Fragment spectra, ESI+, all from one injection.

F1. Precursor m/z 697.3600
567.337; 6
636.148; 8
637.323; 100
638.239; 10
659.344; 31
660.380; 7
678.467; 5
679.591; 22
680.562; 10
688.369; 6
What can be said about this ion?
No annotation. RT = 8.0 min

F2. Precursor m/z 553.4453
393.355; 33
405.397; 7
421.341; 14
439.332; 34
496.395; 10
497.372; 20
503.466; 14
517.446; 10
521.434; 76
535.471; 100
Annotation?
Ion formula probably C33H61O6+. This ion alone may not settle the call. Some main peaks are unassigned, so the spectrum may be mixed. RT = 9.5 min

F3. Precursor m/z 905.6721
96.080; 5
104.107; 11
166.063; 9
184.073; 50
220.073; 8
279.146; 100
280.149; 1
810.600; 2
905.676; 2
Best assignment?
Ion formula probably C52H94N2O8P+. (p = 0.64). RT = 23.4 min

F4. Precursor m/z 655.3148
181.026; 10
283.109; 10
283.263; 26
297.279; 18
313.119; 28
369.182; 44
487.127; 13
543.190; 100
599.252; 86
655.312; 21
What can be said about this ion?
Neutral losses: C4H8 to 599.252. Tentative formulas, best first: C40H44N2NaO5+ (90% of fragment height). RT = 24.2 min

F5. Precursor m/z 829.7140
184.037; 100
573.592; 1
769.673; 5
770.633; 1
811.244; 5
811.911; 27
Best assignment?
Ion formula probably C48H98N2O6P+. (p = 0.56). RT = 24.7 min

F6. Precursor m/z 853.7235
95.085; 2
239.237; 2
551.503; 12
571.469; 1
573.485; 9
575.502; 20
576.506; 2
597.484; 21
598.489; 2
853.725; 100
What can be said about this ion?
Ion C53H98NaO6+, likely [M+Na]+ of C53H98O6; structure open. Likely class: Glycerolipids. (p = 0.88). RT = 27.9 min

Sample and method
Species: Homo sapiens
Instrument: LTQ Velos ETD
This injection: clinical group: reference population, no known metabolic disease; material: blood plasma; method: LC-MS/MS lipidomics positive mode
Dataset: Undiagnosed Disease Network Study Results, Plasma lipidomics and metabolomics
